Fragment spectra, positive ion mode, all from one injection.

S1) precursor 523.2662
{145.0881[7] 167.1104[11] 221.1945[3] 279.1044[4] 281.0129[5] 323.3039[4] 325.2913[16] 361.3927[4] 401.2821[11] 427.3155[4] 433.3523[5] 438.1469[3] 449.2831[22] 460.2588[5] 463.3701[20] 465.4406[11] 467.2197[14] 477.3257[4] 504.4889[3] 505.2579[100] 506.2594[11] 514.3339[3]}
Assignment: Peaks explained: 505.2579 C29H38NaO6+, 401.2821 C27H38NaO+. Ion formula probably C29H40NaO7+. Retention time: 26.7 min.

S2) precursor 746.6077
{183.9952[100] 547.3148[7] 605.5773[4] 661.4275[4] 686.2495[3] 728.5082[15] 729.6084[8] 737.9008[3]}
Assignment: Ion formula probably C42H85NO7P+. Retention time: 26.9 min.

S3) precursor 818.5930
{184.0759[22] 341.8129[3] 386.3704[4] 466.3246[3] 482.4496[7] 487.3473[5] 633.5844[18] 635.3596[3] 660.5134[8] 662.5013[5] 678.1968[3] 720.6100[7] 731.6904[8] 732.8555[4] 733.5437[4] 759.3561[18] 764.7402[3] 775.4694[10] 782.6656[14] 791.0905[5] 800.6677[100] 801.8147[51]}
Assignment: Main product ions: 633.5844 C41H77O4+, 184.0759 C12H10NO+. Ion formula probably C44H85NO10P+. Much of the strong signal is not assigned to this ion. Retention time: 28.9 min.

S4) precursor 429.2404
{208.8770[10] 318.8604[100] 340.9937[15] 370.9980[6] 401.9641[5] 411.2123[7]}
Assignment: Ion formula probably C24H38KO4+. This ion alone may not settle the call. Much of the strong signal is not assigned to this ion. Retention time: 30.0 min.

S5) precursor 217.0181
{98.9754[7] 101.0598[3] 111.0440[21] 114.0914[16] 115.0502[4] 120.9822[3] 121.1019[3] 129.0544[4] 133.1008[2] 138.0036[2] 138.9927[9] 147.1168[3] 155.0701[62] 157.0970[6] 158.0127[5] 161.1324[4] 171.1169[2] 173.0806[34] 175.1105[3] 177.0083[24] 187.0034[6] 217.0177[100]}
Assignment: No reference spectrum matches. No formula scored well. Retention time: 30.4 min.

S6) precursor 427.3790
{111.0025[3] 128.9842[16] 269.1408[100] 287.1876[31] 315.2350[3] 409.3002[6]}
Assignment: The ion is C26H51O4+. A better scan would help confirm this. Much of the strong signal is not assigned to this ion. Retention time: 32.1 min.

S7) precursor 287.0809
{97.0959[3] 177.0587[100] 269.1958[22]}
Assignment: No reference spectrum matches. Candidate ion formulas, none certain: C9H21O6P2+ (score 0.16, explains 34%). Retention time: 33.0 min.

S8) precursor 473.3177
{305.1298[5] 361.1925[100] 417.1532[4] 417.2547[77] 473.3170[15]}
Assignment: Peaks explained: 417.2547 C25H38O3P+, 361.1925 C21H30O3P+, 305.1298 C17H22O3P+. Likely formula C29H45O3P ([M+H]+, ion C29H46O3P+). Retention time: 33.7 min.
Possible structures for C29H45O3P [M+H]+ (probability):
  0.30 CC(C)(C)c1ccc(OP(C)(=O)Oc2ccc(C(C)(C)C)cc2C(C)(C)C)c(C(C)(C)C)c1
  0.11 bis(2,4-ditert-butylphenyl) methyl phosphite, COP(Oc1ccc(C(C)(C)C)cc1C(C)(C)C)Oc1ccc(C(C)(C)C)cc1C(C)(C)C
  0.04 Cc1cc(C(C)(C)C)c(OP(O)Oc2ccc(C(C)(C)C)cc2C(C)(C)C)c(C(C)(C)C)c1
  0.03 Cc1cc(C(C)(C)C)cc(C(C)(C)C)c1OP(O)Oc1ccc(C(C)(C)C)cc1C(C)(C)C
  0.52 not listed

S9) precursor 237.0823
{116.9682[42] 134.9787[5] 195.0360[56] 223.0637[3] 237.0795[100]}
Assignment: Reads as calcium adduct ion (CaC8H21O3S+). Retention time: 34.8 min.

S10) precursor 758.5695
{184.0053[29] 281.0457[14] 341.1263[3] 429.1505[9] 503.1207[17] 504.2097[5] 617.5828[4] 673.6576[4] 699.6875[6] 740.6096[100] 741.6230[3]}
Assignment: Ion formula probably C42H81NO8P+. Much of the strong signal is not assigned to this ion. Retention time: 37.5 min.

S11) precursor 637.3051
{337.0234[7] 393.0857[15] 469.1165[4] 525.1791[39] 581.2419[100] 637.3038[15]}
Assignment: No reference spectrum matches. Candidate ion formulas, none certain: C29H49O15+ (score 0.64, explains 96%); C27H50NaO15+ (score 0.10, explains 100%). If right, neutral C29H48O15, [M+H]+. Assuming C29H49O15+: peaks explained: 581.2419 C25H41O15+, 525.1791 C21H33O15+, 393.0857 C11H21O15+. Neutral losses: C4H8 to 581.2419. Retention time: 37.9 min.

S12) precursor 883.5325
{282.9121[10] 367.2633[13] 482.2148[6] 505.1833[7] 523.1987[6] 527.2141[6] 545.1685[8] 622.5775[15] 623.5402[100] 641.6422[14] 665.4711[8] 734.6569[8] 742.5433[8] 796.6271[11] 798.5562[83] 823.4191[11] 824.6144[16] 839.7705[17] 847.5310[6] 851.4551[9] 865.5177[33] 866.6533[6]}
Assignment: The ion is C47H80O13P+. A better scan would help confirm this. Retention time: 38.0 min.

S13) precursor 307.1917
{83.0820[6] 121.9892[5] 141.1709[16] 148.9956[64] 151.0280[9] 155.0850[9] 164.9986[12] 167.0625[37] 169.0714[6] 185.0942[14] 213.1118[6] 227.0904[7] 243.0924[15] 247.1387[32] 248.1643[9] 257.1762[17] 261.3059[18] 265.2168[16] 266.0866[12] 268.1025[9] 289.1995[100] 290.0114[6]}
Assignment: The ion is C18H27O4+. A better scan would help confirm this. Much of the strong signal is not assigned to this ion. Retention time: 40.2 min.

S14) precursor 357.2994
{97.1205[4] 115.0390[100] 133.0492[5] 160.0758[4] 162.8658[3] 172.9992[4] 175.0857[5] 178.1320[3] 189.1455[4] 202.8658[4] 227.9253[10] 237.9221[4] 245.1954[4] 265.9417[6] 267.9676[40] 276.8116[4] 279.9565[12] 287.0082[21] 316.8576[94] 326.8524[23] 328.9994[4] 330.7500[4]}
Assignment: Main product ions: 133.0492 C5H9O4+, 115.0390 C5H7O3+. Ion formula probably C21H41O4+. Much of the strong signal is not assigned to this ion. Retention time: 41.0 min.

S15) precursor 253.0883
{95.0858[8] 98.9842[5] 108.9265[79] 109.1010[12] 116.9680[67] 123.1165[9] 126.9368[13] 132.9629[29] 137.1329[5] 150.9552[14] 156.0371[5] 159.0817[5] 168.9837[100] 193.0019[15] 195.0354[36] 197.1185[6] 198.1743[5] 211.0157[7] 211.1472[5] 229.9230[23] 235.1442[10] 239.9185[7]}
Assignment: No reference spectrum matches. No formula scored well. Small ions: 123.1165 C9H15+, 109.1010 C8H13+, 95.0858 C7H11+. Retention time: 41.1 min.

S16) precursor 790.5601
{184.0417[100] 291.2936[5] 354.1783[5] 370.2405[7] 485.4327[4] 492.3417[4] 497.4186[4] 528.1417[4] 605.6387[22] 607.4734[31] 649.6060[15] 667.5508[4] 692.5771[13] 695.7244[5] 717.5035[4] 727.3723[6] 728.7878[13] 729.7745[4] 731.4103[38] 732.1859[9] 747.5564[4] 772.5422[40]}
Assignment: Ion formula probably C42H81NO10P+. A better scan would help confirm this. Retention time: 41.8 min.

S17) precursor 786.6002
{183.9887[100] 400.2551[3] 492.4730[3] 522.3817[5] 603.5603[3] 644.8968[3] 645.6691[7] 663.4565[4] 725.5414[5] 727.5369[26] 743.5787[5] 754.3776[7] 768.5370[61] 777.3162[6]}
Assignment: Ion formula probably C44H85NO8P+. Retention time: 42.3 min.

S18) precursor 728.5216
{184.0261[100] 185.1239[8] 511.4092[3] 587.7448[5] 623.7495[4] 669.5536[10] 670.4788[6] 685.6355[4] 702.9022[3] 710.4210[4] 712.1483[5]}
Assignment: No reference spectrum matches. Candidate ion formulas, none certain: C38H76NNaO8P+ (score 0.19, explains 47%). Retention time: 42.5 min.

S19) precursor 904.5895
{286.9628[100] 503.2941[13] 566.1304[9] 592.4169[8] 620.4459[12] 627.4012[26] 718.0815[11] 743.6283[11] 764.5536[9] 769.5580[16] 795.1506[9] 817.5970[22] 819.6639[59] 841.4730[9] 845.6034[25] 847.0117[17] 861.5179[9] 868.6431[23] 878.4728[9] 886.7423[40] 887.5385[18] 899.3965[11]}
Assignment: Main product ions: 817.5970 C45H86O10P+, 627.4012 C34H60O8P+. Ion formula probably C47H87NO13P+. Retention time: 42.7 min.

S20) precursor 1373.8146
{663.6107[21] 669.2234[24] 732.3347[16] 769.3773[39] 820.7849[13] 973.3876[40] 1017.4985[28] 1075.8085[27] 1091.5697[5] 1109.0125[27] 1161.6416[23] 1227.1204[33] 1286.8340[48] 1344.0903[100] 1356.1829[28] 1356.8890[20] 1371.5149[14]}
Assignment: Ion formula probably C66H121N2O27+. This ion alone may not settle the call. Much of the strong signal is not assigned to this ion. Retention time: 43.4 min.

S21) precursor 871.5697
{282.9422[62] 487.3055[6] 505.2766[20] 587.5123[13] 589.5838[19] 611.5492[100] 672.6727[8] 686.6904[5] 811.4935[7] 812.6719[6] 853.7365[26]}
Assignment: Ion formula probably C47H84O12P+. Class: Glycerophospholipids. Retention time: 44.9 min.

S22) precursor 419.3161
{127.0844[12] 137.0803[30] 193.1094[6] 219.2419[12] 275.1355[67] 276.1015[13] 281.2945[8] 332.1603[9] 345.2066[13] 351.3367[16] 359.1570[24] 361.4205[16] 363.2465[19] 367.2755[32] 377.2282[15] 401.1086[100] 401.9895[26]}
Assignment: The ion is C26H43O4+. A better scan would help confirm this. Retention time: 45.1 min.

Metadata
Source: Homo sapiens
MS platform: LTQ Orbitrap Velos
Study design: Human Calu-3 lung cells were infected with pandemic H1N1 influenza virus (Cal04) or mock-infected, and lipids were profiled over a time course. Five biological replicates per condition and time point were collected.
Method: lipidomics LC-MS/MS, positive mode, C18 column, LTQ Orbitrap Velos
Strain: Calu-3
Material: cultured lung cells, lipid extract
Treatment: mock infection
Extract: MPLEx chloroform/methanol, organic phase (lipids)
Time: 7 h
Study: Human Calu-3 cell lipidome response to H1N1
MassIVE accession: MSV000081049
